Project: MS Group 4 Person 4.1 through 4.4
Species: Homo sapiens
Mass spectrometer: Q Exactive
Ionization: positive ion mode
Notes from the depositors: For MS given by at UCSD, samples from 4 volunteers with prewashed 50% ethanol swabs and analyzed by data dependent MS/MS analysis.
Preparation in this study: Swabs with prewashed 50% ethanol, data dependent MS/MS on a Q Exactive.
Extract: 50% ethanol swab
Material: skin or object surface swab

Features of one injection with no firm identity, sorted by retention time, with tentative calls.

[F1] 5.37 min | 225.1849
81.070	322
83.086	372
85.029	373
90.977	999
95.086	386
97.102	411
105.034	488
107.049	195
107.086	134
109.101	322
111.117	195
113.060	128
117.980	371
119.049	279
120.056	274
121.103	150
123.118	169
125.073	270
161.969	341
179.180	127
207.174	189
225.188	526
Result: Mass differences fit H2O to 207.174, CH2O2 to 179.180. Fragments with one fitting formula: 113.060 C6H9O2+, 111.117 C8H15+, 109.101 C8H13+, 107.086 C8H11+, 97.102 C7H13+, 95.086 C7H11+, 85.029 C4H5O2+, 83.086 C6H11+, 81.070 C6H9+.

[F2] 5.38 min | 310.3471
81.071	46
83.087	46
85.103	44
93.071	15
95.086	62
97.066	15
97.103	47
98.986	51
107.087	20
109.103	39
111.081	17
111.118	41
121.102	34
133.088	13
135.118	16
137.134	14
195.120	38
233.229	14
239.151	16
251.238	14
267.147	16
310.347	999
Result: Ion formula probably C21H44N+.

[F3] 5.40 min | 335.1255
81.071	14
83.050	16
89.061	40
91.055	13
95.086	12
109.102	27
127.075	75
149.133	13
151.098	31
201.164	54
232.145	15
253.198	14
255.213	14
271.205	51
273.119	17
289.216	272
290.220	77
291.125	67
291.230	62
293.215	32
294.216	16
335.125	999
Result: The ion is C19H20NaO4+. This ion alone may not settle the call.

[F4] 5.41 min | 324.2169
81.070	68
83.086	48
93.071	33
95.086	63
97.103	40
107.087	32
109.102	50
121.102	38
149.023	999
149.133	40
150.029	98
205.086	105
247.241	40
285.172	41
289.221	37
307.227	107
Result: C18H30NO4+; most likely C18H26O4 as [M+NH4]+. No structure assigned. (p = 0.98).
Structure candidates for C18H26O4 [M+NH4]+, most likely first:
- 11% 1-O-butyl 2-O-hexyl benzene-1,2-dicarboxylate, CCCCCCOC(=O)c1ccccc1C(=O)OCCCC
- 89% something else
Assigned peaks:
- 81.070 C6H9+
- 83.086 C6H11+
- 95.086 C7H11+
- 109.102 C8H13+
- 149.023 C8H5O3+

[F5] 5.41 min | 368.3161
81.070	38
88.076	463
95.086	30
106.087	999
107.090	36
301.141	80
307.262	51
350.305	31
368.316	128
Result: Probably FA 18:2 amide of diethanolamine, C22H41NO3, as [M+H]+. (p = 0.70).
Assigned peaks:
- 88.076 C4H10NO+
- 106.087 C4H12NO2+
- 368.316 precursor

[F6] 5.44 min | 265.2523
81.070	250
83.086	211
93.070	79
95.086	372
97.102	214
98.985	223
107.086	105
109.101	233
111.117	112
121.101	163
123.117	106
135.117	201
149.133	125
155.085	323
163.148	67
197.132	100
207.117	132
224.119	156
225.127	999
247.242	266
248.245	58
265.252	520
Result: The ion is C18H33O+. (p = 1.00).
Assigned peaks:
- 81.070 C6H9+
- 83.086 C6H11+
- 93.070 C7H9+
- 95.086 C7H11+
- 97.102 C7H13+
- 107.086 C8H11+
- 109.101 C8H13+
- 111.117 C8H15+
- 121.101 C9H13+
- 123.117 C9H15+
- 135.117 C10H15+
- 149.133 C11H17+
- 163.148 C12H19+
- 247.242 C18H31+ (H2O lost)
- 265.252 precursor

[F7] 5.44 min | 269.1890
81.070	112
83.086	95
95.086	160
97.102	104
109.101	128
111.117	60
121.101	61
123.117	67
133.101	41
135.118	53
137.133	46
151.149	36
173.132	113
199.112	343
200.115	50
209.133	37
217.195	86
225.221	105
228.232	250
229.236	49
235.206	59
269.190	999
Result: Ion formula probably C19H25O+. A better scan would help confirm this. (p = 0.68).
Assigned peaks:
- 81.070 C6H9+
- 83.086 C6H11+
- 95.086 C7H11+
- 97.102 C7H13+
- 109.101 C8H13+
- 111.117 C8H15+
- 121.101 C9H13+
- 123.117 C9H15+
- 133.101 C10H13+
- 137.133 C10H17+
- 151.149 C11H19+
- 173.132 C13H17+ (C6H8O lost)
- 199.112 C14H15O+ (C5H10 lost)
- 209.133 C16H17+ (C3H8O lost)
- 269.190 precursor

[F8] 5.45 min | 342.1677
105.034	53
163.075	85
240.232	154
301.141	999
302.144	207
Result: Ion formula probably C18H25NNaO4+. This ion alone may not settle the call. (p = 0.58).
Assigned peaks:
- 105.034 C7H5O+
- 163.075 C10H11O2+
- 301.141 C16H22NaO4+ (C2H3N lost)

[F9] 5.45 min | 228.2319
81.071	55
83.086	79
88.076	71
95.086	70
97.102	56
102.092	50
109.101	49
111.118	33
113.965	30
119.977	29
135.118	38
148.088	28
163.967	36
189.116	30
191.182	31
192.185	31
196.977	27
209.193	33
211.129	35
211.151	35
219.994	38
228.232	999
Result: C14H30NO+; most likely C14H29NO as [M+H]+. No structure assigned.

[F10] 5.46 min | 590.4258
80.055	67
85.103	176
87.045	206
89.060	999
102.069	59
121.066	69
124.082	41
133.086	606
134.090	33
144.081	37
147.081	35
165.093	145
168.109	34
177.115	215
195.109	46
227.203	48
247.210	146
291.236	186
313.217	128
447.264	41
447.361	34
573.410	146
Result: The ion is C31H60NO9+. A better scan would help confirm this. (p = 0.95).
Assigned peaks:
- 121.066 C8H9O+
- 313.217 C21H29O2+

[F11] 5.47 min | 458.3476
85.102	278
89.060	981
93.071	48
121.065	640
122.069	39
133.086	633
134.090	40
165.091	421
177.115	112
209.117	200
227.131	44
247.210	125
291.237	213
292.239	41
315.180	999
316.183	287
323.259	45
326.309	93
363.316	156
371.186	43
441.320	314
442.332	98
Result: The ion is C25H48NO6+. Likely class: Benzene and substituted derivatives. (p = 1.00).
Assigned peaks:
- 85.102 C6H13+
- 93.071 C7H9+
- 121.065 C8H9O+
- 165.091 C10H13O2+
- 209.117 C12H17O3+
- 323.259 C20H35O3+

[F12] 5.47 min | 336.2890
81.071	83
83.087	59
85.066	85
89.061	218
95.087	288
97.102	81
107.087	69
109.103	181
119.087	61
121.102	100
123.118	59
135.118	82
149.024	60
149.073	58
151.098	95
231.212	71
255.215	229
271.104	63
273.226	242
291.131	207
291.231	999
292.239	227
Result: Fragments with one fitting formula: 135.118 C10H15+, 123.118 C9H15+, 121.102 C9H13+, 119.087 C9H11+, 97.102 C7H13+, 85.066 C5H9O+.

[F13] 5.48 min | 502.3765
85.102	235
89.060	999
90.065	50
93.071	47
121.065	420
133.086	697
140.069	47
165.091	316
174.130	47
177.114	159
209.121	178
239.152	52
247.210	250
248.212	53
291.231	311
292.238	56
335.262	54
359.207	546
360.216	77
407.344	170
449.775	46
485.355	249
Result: Tentatively CCCCCCCCCc1ccc(OCCOCCOCCOCCOCCOCCO)cc1 or a related isomer (C27H48O7, [M+NH4]+). Likely class: Benzene and substituted derivatives. (p = 0.51).
Structure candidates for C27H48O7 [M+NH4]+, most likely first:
- 21% CCCCCCC(C)(C)c1ccc(OCCOCCOCCOCCOCCOCCO)cc1
- 14% CCCCCCCCCc1ccc(OCCOCCOCCOCCOCCOCCO)cc1
- 65% something else
Assigned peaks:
- 85.102 C6H13+
- 93.071 C7H9+
- 121.065 C8H9O+
- 165.091 C10H13O2+
- 209.121 C15H15N+•
- 359.207 C18H31O7+

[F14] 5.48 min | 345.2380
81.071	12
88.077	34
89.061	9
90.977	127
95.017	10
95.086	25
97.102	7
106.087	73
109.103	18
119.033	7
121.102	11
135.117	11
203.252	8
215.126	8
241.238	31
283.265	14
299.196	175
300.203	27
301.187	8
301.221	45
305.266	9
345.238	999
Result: Fragments with one fitting formula: 135.117 C10H15+, 106.087 C4H12NO2+, 95.086 C7H11+, 81.071 C6H9+.

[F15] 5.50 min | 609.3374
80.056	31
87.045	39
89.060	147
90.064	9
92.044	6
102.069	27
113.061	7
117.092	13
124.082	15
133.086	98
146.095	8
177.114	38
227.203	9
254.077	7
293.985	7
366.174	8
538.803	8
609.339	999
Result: Fragments with one fitting formula: 117.092 C6H13O2+, 89.060 C4H9O2+.

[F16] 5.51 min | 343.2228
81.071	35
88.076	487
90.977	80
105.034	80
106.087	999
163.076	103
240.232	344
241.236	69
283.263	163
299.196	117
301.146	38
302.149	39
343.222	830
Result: Formula candidates: C17H31N2O5+, score 0.51. Top candidate: [M+H]+ of C17H30N2O5. Assuming C17H31N2O5+: assigned ions: 240.232 C15H30NO+, 163.076 C10H11O2+, 106.087 C4H12NO2+, 105.034 C7H5O+, 88.076 C4H10NO+.

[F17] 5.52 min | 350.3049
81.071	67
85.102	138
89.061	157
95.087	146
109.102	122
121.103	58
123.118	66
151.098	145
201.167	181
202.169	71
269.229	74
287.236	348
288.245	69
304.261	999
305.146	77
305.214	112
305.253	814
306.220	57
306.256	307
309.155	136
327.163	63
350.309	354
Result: C22H40NO2+; most likely C22H36O2 as [M+NH4]+. No structure assigned.

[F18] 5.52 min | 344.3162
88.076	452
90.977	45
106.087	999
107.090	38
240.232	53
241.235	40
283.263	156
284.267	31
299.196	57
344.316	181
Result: [M+H]+ of C20H41NO3; probably N,N-bis(2-hydroxyethyl)hexadecanamide, CCCCCCCCCCCCCCCC(=O)N(CCO)CCO or a near isomer. Likely class: Fatty Acyls. (p = 0.78).
Structure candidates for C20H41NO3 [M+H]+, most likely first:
- 78% N,N-bis(2-hydroxyethyl)hexadecanamide, CCCCCCCCCCCCCCCC(=O)N(CCO)CCO
- 22% something else
Assigned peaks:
- 88.076 C4H10NO+
- 106.087 C4H12NO2+
- 240.232 C15H30NO+
- 283.263 C18H35O2+ (C2H7NO lost)
- 344.316 precursor

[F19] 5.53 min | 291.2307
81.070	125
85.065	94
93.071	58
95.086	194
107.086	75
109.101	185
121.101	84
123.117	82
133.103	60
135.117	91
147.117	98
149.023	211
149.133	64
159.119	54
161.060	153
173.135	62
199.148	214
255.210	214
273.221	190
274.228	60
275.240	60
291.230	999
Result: Ion formula probably C17H32NaO2+. (p = 0.72).
Assigned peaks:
- 81.070 C6H9+
- 85.065 C5H9O+
- 93.071 C7H9+
- 95.086 C7H11+
- 107.086 C8H11+
- 109.101 C8H13+
- 121.101 C9H13+
- 123.117 C9H15+
- 133.103 C10H13+
- 135.117 C10H15+
- 147.117 C11H15+
- 149.133 C11H17+
- 273.221 C17H30NaO+ (H2O lost)
- 291.230 precursor

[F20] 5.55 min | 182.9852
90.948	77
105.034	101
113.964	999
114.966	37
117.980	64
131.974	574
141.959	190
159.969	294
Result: Reads as inorganic or metal-containing ion. (p = 0.80)

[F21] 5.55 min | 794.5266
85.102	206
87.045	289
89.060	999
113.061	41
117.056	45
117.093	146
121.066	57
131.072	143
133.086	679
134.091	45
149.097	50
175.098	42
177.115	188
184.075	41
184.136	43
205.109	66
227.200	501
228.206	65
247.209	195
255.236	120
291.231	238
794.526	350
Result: C40H76NO14+; most likely C40H72O14 as [M+NH4]+. No structure assigned. (p = 0.90).
Structure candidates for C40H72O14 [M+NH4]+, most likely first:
- 50% CCCCCCCCCc1ccc(OCCOCCOCCOCCOCCOCCOCCOCCOCCOCCOCCOCCC(=O)O)cc1
- 9% CCCCCCCCCc1ccc(OCCOCCOCCOCCOCCOCCOCCOCCOCCOCCOCCOCC(=O)OC)cc1
- 6% CCCCCCCCc1ccc(OCCOCCOCCOCCOCCOCCOCCOCCOCCOCCOCCOCCC(=O)OC)cc1
- 35% something else
Assigned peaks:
- 85.102 C6H13+
- 87.045 C4H7O2+
- 89.060 C4H9O2+
- 113.061 C6H9O2+
- 117.056 C5H9O3+
- 121.066 C8H9O+
- 133.086 C6H13O3+
- 149.097 C10H13O+
- 177.115 C11H15NO+•
- 794.526 precursor

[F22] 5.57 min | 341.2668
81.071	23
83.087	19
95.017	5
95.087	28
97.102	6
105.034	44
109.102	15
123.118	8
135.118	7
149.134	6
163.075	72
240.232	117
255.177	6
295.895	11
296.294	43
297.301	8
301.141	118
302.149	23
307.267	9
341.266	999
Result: Ion formula probably C18H38NaO4+. This ion alone may not settle the call.
